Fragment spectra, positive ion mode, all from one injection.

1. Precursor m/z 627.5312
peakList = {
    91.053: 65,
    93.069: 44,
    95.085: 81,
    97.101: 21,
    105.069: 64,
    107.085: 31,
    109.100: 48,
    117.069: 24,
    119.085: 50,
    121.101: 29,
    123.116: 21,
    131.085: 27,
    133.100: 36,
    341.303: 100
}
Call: By mass alone: 133.100 C10H13+, 131.085 C10H11+, 123.116 C9H15+, 121.101 C9H13+, 119.085 C9H11+, 117.069 C9H9+, 109.100 C8H13+, 107.085 C8H11+, 105.069 C8H9+, 97.101 C7H13+, 95.085 C7H11+, 93.069 C7H9+, 91.053 C7H7+. No formula scored well. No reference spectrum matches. RT 2261 s.

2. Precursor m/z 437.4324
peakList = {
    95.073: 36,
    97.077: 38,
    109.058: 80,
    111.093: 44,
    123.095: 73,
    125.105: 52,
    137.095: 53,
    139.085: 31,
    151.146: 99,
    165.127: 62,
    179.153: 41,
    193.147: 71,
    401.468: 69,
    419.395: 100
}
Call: By mass alone: 165.127 C11H17O+. No formula scored well. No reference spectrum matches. RT 2305 s.

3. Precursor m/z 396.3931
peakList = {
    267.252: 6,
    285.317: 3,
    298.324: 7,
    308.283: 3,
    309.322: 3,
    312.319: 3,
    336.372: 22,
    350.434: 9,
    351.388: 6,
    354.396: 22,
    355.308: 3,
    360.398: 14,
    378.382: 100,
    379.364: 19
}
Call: No formula scored well. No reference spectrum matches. RT 2308 s.

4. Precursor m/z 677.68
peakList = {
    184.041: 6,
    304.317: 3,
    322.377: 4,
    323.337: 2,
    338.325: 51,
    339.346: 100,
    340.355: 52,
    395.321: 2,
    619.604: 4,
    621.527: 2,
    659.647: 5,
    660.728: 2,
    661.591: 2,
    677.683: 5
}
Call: Best ion formula, uncertain: C44H87N2O2+. What was isolated is the M+2 isotope of that ion. RT 2325 s.

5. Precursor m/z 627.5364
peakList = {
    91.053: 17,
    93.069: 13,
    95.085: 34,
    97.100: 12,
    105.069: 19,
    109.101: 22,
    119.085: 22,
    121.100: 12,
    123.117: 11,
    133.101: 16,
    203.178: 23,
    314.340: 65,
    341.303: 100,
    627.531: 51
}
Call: By mass alone: 133.101 C10H13+, 123.117 C9H15+, 121.100 C9H13+, 119.085 C9H11+, 109.101 C8H13+, 105.069 C8H9+, 97.100 C7H13+, 95.085 C7H11+, 93.069 C7H9+, 91.053 C7H7+. No formula scored well. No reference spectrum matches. RT 2325 s.

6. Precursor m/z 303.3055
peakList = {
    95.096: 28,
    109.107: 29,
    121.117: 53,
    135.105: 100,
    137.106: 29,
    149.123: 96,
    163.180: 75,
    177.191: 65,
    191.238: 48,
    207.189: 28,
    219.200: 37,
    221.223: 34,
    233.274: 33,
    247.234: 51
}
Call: No formula scored well. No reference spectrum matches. RT 2329 s.

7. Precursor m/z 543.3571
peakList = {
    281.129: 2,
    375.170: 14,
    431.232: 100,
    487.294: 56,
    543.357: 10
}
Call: No formula scored well. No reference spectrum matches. RT 2333 s.

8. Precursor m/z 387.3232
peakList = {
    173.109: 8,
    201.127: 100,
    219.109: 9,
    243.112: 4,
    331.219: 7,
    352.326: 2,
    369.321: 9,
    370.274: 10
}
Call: No formula scored well. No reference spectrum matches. RT 2339 s.

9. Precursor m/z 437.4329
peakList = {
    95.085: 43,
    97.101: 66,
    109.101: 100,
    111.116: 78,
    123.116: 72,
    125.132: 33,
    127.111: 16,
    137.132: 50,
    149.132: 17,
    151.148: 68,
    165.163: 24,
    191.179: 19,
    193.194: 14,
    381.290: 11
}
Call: By mass alone: 165.163 C12H21+, 151.148 C11H19+, 149.132 C11H17+, 137.132 C10H17+, 127.111 C8H15O+, 125.132 C9H17+, 123.116 C9H15+, 111.116 C8H15+, 109.101 C8H13+, 97.101 C7H13+, 95.085 C7H11+. No formula scored well. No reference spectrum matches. RT 2377 s.

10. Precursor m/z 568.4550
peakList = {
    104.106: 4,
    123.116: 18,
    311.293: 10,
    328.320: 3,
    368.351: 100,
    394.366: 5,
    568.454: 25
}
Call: By mass alone: 123.116 C9H15+. No formula scored well. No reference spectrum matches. RT 2381 s.

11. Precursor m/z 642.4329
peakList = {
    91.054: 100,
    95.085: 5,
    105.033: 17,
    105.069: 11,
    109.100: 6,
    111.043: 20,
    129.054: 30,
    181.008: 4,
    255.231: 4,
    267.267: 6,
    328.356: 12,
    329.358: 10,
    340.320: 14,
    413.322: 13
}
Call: By mass alone: 129.054 C6H9O3+, 109.100 C8H13+, 105.069 C8H9+, 91.054 C7H7+. No formula scored well. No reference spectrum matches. RT 2471 s.

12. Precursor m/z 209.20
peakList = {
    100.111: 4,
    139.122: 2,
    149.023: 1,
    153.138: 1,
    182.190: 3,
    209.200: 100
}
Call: By mass alone: 153.138 C9H17N2+, 139.122 C8H15N2+, 100.111 C6H14N+. No formula scored well. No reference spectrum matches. RT 2490 s.

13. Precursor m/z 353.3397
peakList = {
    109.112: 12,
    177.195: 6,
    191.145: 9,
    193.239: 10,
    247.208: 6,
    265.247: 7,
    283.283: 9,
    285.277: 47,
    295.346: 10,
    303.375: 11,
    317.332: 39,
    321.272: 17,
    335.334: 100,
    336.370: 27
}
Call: No formula scored well. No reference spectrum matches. RT 2515 s.

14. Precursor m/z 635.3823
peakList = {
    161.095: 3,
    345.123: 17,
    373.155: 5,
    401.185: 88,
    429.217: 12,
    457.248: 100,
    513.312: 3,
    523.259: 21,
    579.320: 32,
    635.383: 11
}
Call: No formula scored well. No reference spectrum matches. RT 2527 s.

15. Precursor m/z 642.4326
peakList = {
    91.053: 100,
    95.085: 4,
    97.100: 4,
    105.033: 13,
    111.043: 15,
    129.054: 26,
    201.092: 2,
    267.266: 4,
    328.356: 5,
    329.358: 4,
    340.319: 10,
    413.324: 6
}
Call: By mass alone: 129.054 C6H9O3+, 91.053 C7H7+. No formula scored well. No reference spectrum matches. RT 2534 s.

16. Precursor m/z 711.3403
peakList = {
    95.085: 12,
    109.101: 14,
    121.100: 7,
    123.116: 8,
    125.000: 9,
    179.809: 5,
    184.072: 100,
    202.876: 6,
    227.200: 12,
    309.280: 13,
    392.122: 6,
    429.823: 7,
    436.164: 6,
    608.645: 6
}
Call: By mass alone: 123.116 C9H15+, 121.100 C9H13+, 109.101 C8H13+, 95.085 C7H11+. No formula scored well. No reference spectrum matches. RT 2564 s.

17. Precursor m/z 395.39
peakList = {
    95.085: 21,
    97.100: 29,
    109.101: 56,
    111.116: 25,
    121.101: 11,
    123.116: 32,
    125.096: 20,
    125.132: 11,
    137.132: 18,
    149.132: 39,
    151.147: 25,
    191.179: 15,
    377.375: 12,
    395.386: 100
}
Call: By mass alone: 151.147 C11H19+, 149.132 C11H17+, 137.132 C10H17+, 125.132 C9H17+, 125.096 C8H13O+, 123.116 C9H15+, 121.101 C9H13+, 111.116 C8H15+, 109.101 C8H13+, 97.100 C7H13+, 95.085 C7H11+. No formula scored well. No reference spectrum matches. RT 2572 s.

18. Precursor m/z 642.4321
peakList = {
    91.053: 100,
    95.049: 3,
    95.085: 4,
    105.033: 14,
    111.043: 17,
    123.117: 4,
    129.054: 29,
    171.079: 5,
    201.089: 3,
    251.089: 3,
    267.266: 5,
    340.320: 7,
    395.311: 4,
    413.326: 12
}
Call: By mass alone: 129.054 C6H9O3+, 91.053 C7H7+. No formula scored well. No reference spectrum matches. RT 2595 s.

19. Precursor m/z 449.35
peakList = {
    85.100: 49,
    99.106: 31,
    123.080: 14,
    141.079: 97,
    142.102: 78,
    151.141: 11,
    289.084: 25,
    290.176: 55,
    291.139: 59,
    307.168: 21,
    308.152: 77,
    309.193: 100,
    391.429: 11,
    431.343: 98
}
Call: By mass alone: 123.080 C8H11O+, 85.100 C6H13+. No formula scored well. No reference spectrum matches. RT 2603 s.

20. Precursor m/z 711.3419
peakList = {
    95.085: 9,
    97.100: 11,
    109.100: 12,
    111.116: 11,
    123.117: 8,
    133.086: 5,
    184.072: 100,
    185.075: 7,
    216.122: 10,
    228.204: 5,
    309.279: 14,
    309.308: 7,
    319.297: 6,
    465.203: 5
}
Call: By mass alone: 123.117 C9H15+, 111.116 C8H15+, 109.100 C8H13+, 97.100 C7H13+, 95.085 C7H11+. No formula scored well. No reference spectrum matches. RT 2624 s.

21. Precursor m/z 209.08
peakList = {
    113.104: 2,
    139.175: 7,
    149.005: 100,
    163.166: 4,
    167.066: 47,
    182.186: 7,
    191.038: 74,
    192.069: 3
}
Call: Probably not a sample metabolite as such: calcium adduct ion, CaC5H17N2O4+. A better scan would help confirm this. RT 2628 s.

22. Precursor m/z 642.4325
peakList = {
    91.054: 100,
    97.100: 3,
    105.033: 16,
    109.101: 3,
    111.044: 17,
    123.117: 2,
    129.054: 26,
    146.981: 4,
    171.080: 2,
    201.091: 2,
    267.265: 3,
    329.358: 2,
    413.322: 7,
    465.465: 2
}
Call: By mass alone: 129.054 C6H9O3+, 111.044 C6H7O2+, 91.054 C7H7+. No formula scored well. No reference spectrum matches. RT 2655 s.

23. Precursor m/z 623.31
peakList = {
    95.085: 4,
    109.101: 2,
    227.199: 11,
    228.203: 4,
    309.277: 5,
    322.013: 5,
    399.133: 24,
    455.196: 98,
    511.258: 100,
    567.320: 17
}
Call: No formula scored well. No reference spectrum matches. RT 2679 s.

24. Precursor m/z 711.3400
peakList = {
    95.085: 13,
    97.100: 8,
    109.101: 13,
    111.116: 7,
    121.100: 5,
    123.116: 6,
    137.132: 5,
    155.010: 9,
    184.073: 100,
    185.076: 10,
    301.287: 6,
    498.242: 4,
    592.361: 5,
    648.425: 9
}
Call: By mass alone: 137.132 C10H17+, 123.116 C9H15+, 111.116 C8H15+, 109.101 C8H13+, 97.100 C7H13+, 95.085 C7H11+. No formula scored well. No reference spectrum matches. RT 2689 s.

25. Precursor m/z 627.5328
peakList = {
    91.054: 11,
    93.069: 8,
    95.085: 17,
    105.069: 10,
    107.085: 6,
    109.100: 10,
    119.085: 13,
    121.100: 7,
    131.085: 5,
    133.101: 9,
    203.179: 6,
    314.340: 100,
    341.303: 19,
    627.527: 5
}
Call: By mass alone: 133.101 C10H13+, 121.100 C9H13+, 119.085 C9H11+, 109.100 C8H13+, 107.085 C8H11+, 105.069 C8H9+, 95.085 C7H11+, 93.069 C7H9+, 91.054 C7H7+. No formula scored well. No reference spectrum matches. RT 2708 s.

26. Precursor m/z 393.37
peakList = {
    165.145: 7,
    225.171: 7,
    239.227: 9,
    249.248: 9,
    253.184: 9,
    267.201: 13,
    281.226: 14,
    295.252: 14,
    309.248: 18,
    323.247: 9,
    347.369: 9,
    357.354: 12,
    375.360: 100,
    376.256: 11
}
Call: No formula scored well. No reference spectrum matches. RT 2741 s.

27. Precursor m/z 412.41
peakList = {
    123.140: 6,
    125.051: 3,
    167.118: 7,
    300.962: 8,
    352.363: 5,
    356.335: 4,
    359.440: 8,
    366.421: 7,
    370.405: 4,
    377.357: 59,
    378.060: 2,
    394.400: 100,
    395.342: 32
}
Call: By mass alone: 167.118 C9H15N2O+. No formula scored well. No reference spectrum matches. RT 2755 s.

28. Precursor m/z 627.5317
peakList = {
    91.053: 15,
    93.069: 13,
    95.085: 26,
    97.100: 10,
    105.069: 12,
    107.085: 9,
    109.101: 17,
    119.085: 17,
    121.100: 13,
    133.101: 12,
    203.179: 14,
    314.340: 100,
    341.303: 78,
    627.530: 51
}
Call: By mass alone: 133.101 C10H13+, 121.100 C9H13+, 119.085 C9H11+, 109.101 C8H13+, 107.085 C8H11+, 105.069 C8H9+, 97.100 C7H13+, 95.085 C7H11+, 93.069 C7H9+, 91.053 C7H7+. No formula scored well. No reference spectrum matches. RT 2769 s.

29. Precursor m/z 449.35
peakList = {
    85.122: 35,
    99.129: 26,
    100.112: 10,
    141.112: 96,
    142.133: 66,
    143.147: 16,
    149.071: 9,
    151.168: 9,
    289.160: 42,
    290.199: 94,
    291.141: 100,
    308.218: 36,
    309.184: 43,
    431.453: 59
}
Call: By mass alone: 142.133 C7H16N3+, 100.112 C6H14N+. No formula scored well. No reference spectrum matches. RT 2789 s.

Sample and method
Source: Homo sapiens
Acquired on: LTQ Orbitrap Velos
Preparation in this study: MPLEx chloroform/methanol extraction, lipid (organic) phase analysed by LC-MS/MS on LTQ Orbitrap Velos, HSS T3 column, positive mode.
Time: 12 h
Treatment: icMERS-CoV infection
Extract: MPLEx chloroform phase (lipids)
Material: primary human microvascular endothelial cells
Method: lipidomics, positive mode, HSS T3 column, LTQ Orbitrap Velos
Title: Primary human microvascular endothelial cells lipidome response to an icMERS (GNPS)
